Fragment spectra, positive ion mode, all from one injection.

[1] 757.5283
TALL (50-100%): 757.526 [C42H75N2NaO6P+ precursor]
MEDIUM (10-50%): 184.076 [C12H10NO+] 755.560
SHORT (0-10%): 117.092 [C6H13O2+] 157.108 331.211 337.106 389.251 411.365 445.232 447.294 [C20H45N2NaO5P+] 457.317 505.339 506.342 563.386 621.425 679.461 754.563
Call: Best ion formula, uncertain: C42H75N2NaO6P+. This ion alone may not settle the call. Estimated probability 0.88. RT = 9.5 min

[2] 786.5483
TALL (50-100%): 786.546 [C44H78NNaO7P+ precursor]
SHORT (0-10%): 117.092 [C6H13O2+] 157.106 157.125 175.135 184.075 186.127 276.235 [C18H30NO+] 337.109 389.254 447.294 505.338 563.382 621.423 679.466 737.503 783.598 784.595
Call: Best ion formula, uncertain: C44H78NNaO7P+. This ion alone may not settle the call. Estimated probability 0.66. RT = 9.7 min

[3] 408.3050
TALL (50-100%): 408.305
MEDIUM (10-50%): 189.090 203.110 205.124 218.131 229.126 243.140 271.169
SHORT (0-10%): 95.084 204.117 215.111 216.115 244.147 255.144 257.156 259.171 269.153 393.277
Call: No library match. No formula scored well. RT = 9.8 min

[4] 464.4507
TALL (50-100%): 236.240 [C16H30N+] 264.272 [C18H34N+]
MEDIUM (10-50%): 237.244 254.251 265.272 282.281 [C18H36NO+ (C12H22O lost)]
SHORT (0-10%): 95.085 [C7H11+] 224.243 252.274 266.282 [C18H36N+ (C12H22O2 lost)]
Call: A weak lead: Cer 30:1;O2, C30H59NO3, [M+H-H2O]+. A better scan would help confirm this. Estimated probability 0.56. RT = 9.8 min

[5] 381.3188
TALL (50-100%): 173.098 [C12H13O+] 381.319 [C27H41O+ precursor]
MEDIUM (10-50%): 81.069 [C6H9+] 174.102 340.361
SHORT (0-10%): 95.086 [C7H11+] 97.065 [C6H9O+] 107.050 [C7H7O+] 107.086 [C8H11+] 109.065 [C7H9O+] 109.101 [C8H13+] 121.102 [C9H13+] 133.102 [C10H13+] 145.103 149.134 [C11H17+] 157.103 [C12H13+] 159.119 161.134 [C12H17+]
Call: Best ion formula, uncertain: C27H41O+. Likely class: Steroids and steroid derivatives. Estimated probability 0.89. RT = 9.8 min.
Chance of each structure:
  CC(C)CCCC(C)C1CCC2C3=CC=C4CC(=O)C=CC4(C)C3CCC21C as [M+H]+, p=19%
  CC(C)CCCC(C)C1CCC2C3C=CC4=CC(=O)C(O)CC4(C)C3CCC12C as [M+H-H2O]+, p=8%
  CC(C)CCCC(C)C1CCC2C3CC(=O)C4=CC(O)C(O)CC4(C)C3CCC12C as [M+H-2H2O]+, p=8%
  CC(C)CCCC(C)C1CCC2C3C(=O)C=C4CC(O)(O)CCC4(C)C3CCC12C as [M+H-2H2O]+, p=6%
  not listed, p=59%

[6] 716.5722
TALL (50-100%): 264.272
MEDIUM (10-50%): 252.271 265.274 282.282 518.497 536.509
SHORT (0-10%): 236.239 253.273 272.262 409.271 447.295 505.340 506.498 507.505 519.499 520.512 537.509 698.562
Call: Ion formula C40H78NO9+; adduct and structure open. Much of the strong signal is not assigned to this ion. RT = 9.8 min

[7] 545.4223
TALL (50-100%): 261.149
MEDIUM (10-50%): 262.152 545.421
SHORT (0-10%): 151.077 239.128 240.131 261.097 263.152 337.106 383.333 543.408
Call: Ion C32H58NaO5+, likely [M+Na]+ of C32H58O5; structure open. Estimated probability 0.88. RT = 9.9 min.
Chance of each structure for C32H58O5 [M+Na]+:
  CCCCCCCCCCCCCCCCCC(=O)OC1CCC(C)C23OC(C)C(CC(O)C12C)C3O (in silico), p=4%
  CCCCCCCCCCCCCCCCCC(=O)OC1CCC(O)C2CC(=O)OC(C)CCCCC12 (in silico), p=3%
  CCCCCCCCCCCCCCCCCOC1OC2OC3(C)CCC4C(C)CCC(C1C)C24OO3 (in silico), p=3%
  not listed, p=90%

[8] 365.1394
TALL (50-100%): 365.140 [C20H22NaO5+ precursor]
MEDIUM (10-50%): 95.087 [C7H11+] 107.086 [C8H11+] 109.101 [C8H13+] 135.116 147.120 161.133 [C12H17+]
SHORT (0-10%): 93.071 [C7H9+] 105.034 [C7H5O+] 105.071 [C8H9+] 119.087 [C9H11+] 121.102 [C9H13+] 133.104 149.134 [C11H17+] 159.117 [C12H15+] 173.133 [C13H17+ (C7H5NaO5 lost)] 215.180 243.104 [C15H15O3+ (C5H7NaO2 lost)]
Call: Best ion formula, uncertain: C20H22NaO5+. Estimated probability 0.71. RT = 9.9 min.
Chance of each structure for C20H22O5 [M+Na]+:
  Di(propylene glycol) dibenzoate, CC(COCC(C)OC(=O)c1ccccc1)OC(=O)c1ccccc1, p=14%
  (5-benzoyloxy-3-hydroxy-3-methylpentyl) benzoate, CC(O)(CCOC(=O)c1ccccc1)CCOC(=O)c1ccccc1, p=4%
  not listed, p=82%

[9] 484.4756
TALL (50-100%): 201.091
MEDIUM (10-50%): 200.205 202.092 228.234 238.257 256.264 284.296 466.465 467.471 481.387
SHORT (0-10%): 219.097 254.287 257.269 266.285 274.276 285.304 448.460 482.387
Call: Ion formula C30H62NO3+; adduct and structure open. RT = 10.0 min

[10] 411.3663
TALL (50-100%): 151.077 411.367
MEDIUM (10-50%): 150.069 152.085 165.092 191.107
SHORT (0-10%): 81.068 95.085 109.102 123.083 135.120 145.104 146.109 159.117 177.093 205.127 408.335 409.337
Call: Best ion formula, uncertain: C29H47O+. A better scan would help confirm this. Much of the strong signal is not assigned to this ion. RT = 10.0 min

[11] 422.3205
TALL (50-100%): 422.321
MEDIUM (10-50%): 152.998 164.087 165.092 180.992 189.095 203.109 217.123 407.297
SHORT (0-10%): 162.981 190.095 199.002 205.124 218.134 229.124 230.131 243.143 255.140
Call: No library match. No formula scored well. RT = 10.1 min

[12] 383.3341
TALL (50-100%): 383.334 [C27H43O+ precursor]
MEDIUM (10-50%): 95.086 [C7H11+] 135.118 [C10H15+] 149.097 [C10H13O+] 161.097 [C11H13O+] 163.114 175.114 [C12H15O+] 247.244 [C18H31+ (C9H12O lost)] 381.317
SHORT (0-10%): 93.069 [C7H9+] 107.086 [C8H11+] 109.101 [C8H13+] 121.102 [C9H13+] 145.102 [C11H13+] 149.133 [C11H17+] 157.102 [C12H13+] 163.149 [C12H19+] 227.145 [C16H19O+ (C11H24 lost)]
Call: [M+H]+ of C27H42O; best candidate, uncertain: CC(C)CCCC(C)C1CCC2C3=CC=C4CC(=O)CCC4(C)C3CCC21C. Likely class: Steroids and steroid derivatives. Estimated probability 0.64. RT = 10.1 min.
Chance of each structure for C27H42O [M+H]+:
  CC(C)CCCC(C)C1CCC2C3=CC=C4CC(=O)CCC4(C)C3CCC21C, p=64%
  3,5-cholestadien-7-one, CC(C)CCCC(C)C1CCC2C3C(=O)C=C4C=CCCC4(C)C3CCC12C, p=10%
  not listed, p=26%

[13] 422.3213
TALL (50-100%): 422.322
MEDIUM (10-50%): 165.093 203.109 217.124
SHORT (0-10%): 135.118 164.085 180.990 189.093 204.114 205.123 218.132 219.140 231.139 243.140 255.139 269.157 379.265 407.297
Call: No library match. No formula scored well. Fragments with one fitting formula: 135.118 C10H15+. RT = 10.1 min

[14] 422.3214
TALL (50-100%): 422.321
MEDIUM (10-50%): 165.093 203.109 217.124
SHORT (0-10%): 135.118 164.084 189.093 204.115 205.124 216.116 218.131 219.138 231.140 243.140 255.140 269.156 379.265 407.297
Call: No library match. No formula scored well. Fragments with one fitting formula: 135.118 C10H15+. RT = 10.1 min

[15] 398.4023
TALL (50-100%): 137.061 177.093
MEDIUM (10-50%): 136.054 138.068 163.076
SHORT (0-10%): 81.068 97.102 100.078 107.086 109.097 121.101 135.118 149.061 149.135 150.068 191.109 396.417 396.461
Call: Best ion formula, uncertain: C25H52NO2+. A better scan would help confirm this. Much of the strong signal is not assigned to this ion. RT = 10.2 min

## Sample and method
Sample origin: Homo sapiens
Acquired on: maXis
Preparation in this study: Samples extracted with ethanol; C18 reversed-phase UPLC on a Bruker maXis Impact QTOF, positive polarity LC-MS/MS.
Sample metadata: material: feces; clinical group: healthy late preterm infant; method: C18 RP-UPLC maXis Impact positive mode
Accession: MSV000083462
